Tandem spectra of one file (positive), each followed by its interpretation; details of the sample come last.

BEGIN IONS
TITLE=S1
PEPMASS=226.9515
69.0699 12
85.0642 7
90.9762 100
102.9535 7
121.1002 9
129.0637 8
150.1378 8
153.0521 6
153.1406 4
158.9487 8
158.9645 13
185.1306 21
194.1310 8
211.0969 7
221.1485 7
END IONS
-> Likely salt cluster ion: C3HO4F3Na3+. Confidence 0.97. Elutes at 18.6 min.

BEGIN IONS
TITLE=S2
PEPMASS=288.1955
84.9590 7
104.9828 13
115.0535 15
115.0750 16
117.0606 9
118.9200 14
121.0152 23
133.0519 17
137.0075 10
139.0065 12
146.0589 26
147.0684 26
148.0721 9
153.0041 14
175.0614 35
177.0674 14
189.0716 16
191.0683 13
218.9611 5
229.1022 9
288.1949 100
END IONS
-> Tentative composition C18H26NO2+. Elutes at 17.9 min.

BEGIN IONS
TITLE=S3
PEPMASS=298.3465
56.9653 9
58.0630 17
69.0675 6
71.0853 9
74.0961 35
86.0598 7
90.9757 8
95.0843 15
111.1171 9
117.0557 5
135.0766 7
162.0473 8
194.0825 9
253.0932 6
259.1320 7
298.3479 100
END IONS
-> The ion is C20H44N+. Elutes at 18.2 min.

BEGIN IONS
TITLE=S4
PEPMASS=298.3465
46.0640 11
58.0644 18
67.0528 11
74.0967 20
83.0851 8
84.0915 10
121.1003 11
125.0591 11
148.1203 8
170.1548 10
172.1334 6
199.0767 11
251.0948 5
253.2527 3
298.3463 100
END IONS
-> The ion is C20H44N+. Elutes at 18.5 min.

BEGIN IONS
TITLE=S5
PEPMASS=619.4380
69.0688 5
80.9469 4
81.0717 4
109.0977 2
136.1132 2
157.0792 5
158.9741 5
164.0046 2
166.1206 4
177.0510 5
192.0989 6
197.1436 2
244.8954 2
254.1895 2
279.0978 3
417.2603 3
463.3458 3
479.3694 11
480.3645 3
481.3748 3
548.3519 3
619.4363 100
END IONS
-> Tentative composition C40H59O5+. This scan alone may not settle the call. Elutes at 18.4 min.

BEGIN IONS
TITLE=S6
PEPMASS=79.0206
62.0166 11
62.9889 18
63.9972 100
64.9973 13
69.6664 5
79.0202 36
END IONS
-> Likely Dimethyl sulfoxide, C[S+](C)[O-] (C2H6OS, [M+H]+). This scan alone may not settle the call. Confidence 0.84. Elutes at 18.2 min.
Ranked candidates for C2H6OS [M+H]+: Dimethyl sulfoxide, C[S+](C)[O-], p=84%; something else, p=16%

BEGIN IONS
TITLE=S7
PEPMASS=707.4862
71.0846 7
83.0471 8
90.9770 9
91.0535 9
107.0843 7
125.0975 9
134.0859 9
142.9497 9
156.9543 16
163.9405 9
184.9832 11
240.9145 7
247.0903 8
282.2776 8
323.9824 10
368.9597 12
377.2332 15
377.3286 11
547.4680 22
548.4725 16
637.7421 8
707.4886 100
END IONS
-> Fragments with one fitting formula: 91.0535 C7H7+. Elutes at 18.3 min.

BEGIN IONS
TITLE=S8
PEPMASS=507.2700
57.0342 2
57.0696 4 C4H9+
95.0108 2
176.0659 2
176.9926 2
195.0028 79 C3H9NaO6P+
196.0078 2
313.2738 11 C19H37O3+ (C3H8NaO6P lost)
314.2775 2
507.2705 100 C22H45NaO9P+ (precursor)
END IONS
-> Probably LPG 16:0, C22H45O9P, as [M+Na]+. Confidence 0.86. Elutes at 18.1 min.

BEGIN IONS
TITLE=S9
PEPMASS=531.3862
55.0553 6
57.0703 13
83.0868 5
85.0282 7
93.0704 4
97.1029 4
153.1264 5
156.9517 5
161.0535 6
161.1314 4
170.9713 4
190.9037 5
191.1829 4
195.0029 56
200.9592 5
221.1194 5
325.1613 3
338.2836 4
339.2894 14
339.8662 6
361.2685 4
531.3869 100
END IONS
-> Tentative composition C27H56NaO8+. This ion alone may not settle the call. Elutes at 18.6 min.

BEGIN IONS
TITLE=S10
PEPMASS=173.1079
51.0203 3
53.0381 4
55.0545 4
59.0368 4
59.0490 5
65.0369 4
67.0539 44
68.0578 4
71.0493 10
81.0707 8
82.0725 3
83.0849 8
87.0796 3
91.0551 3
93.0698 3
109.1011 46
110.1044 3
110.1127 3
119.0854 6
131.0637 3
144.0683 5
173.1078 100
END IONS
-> The ion is C11H13N2+. Elutes at 17.9 min.

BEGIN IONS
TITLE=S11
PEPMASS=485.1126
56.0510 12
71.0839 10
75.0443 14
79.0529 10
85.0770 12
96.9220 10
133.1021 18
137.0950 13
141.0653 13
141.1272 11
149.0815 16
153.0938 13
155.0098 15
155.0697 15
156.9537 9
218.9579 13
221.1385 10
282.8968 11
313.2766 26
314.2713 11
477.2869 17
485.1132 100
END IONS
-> Fragments with one fitting formula: 141.0653 C6H9N2O2+, 133.1021 C10H13+, 85.0770 C4H9N2+, 75.0443 C3H7O2+. Elutes at 18.3 min.

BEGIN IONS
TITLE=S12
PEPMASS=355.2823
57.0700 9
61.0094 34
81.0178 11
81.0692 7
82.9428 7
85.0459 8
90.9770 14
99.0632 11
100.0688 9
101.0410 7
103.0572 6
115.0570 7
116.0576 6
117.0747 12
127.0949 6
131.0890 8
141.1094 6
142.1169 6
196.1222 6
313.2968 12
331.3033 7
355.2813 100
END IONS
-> Fragments with one fitting formula: 81.0692 C6H9+, 57.0700 C4H9+. Elutes at 18.4 min.

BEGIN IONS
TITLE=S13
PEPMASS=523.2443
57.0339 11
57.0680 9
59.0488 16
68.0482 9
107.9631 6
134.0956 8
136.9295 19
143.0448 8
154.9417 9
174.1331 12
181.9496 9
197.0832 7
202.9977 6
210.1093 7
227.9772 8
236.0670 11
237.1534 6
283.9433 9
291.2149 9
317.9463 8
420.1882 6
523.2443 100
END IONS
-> Tentative composition C22H45KO9P+. This ion alone may not settle the call. Elutes at 18.1 min.

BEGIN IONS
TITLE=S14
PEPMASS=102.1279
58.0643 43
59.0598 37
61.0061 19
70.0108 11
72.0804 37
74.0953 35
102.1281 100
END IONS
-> The ion is C6H16N+. This scan alone may not settle the call. Elutes at 18.2 min.

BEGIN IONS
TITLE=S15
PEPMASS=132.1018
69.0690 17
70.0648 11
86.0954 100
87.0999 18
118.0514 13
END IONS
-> Ion C6H14NO2+, likely [M+H]+ of C6H13NO2; structure open. Elutes at 18.2 min.

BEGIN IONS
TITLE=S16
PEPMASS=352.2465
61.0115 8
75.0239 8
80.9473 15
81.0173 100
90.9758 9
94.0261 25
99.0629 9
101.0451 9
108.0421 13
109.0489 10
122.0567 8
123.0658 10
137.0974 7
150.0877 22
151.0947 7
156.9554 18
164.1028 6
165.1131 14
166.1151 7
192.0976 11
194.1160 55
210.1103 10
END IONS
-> Fragments with one fitting formula: 109.0489 C3H9O4+. Elutes at 18.5 min.

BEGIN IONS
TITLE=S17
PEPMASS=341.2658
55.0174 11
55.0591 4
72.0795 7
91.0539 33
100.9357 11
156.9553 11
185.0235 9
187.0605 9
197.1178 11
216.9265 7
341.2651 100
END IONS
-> Fragments with one fitting formula: 91.0539 C7H7+, 55.0174 C3H3O+. Elutes at 18.0 min.

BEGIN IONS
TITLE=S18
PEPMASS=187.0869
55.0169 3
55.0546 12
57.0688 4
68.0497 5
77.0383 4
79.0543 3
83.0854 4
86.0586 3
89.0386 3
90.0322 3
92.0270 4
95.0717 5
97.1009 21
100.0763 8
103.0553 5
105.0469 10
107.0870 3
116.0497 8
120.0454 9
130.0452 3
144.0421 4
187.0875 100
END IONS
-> Tentative composition C11H11N2O+. This scan alone may not settle the call. Elutes at 17.9 min.

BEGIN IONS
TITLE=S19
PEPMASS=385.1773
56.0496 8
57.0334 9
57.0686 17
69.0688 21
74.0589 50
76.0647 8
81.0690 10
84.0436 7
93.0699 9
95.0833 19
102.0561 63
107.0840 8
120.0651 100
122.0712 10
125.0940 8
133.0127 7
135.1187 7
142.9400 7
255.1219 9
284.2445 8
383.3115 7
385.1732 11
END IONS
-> Fragments with one fitting formula: 122.0712 C6H8N3+, 120.0651 C4H10NO3+, 93.0699 C7H9+, 84.0436 C4H6NO+, 81.0690 C6H9+, 57.0334 C3H5O+, 56.0496 C3H6N+. Elutes at 18.2 min.

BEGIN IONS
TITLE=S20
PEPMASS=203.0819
78.0416 15
97.9384 10
105.0355 11
105.0447 14 C6H5N2+ (C5H6O2 lost)
110.1056 9
120.0436 7 C7H6NO+ (C4H5NO lost)
130.0288 5
130.0694 8
155.0608 8 C10H7N2+ (CH4O2 lost)
163.0472 12
168.0678 12 C11H8N2+•
180.9872 7
184.0674 13
185.0703 100 C11H9N2O+ (H2O lost)
186.0695 11
203.0829 58 C11H11N2O2+ (precursor)
END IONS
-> Likely Vasicinone, O=c1c2ccccc2nc2n1CCC2O (C11H10N2O2, [M+H]+). Class: Diazanaphthalenes. Confidence 0.84. Elutes at 18.4 min.
Ranked candidates for C11H10N2O2 [M+H]+: Vasicinone, O=c1c2ccccc2nc2n1CCC2O, p=84%; something else, p=16%

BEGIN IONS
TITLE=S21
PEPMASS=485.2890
55.0539 5 C4H7+
57.0328 6 C3H5O+
57.0698 6 C4H9+
67.0535 10 C5H7+
69.0701 5 C5H9+
71.0489 5 C4H7O+
81.0679 6
83.0848 5 C6H11+
85.0644 9 C5H9O+
91.0546 28 C7H7+
95.0841 4
105.0693 5 C8H9+
111.0810 4 C7H11O+
127.0747 10 C7H11O2+
133.1014 100 C10H13+
134.1067 4
149.0956 26 C10H13O+
171.1016 11 C9H15O3+
189.1116 6 C9H17O4+
239.2367 5 C16H31O+
313.2728 45 C19H37O3+ (C3H9O6P lost)
314.2781 6
END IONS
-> Tentatively the lipid LPG 16:0 (C22H45O9P, [M+H]+). This scan alone may not settle the call. Confidence 0.68. Elutes at 18.1 min.

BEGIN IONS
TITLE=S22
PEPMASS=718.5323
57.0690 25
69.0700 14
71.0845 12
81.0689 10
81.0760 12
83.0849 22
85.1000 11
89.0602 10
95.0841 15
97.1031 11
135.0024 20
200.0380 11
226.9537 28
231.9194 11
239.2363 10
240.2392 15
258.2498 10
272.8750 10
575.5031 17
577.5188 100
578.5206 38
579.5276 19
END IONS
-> Fragments with one fitting formula: 89.0602 C4H9O2+, 83.0849 C6H11+, 69.0700 C5H9+, 57.0690 C4H9+. Elutes at 18.4 min.

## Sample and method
Sample origin: Pseudomonas aeruginosa
MS platform: timsTOF Pro
Preparation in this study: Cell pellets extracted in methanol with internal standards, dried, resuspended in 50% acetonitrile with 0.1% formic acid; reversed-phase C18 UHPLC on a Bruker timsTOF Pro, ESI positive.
This injection: extract: methanol; strain: isolate F1764; medium: LB medium; method: reversed-phase C18 LC-MS, ESI positive, timsTOF Pro; material: bacterial cell pellet; time: grown to OD600 about 2
Data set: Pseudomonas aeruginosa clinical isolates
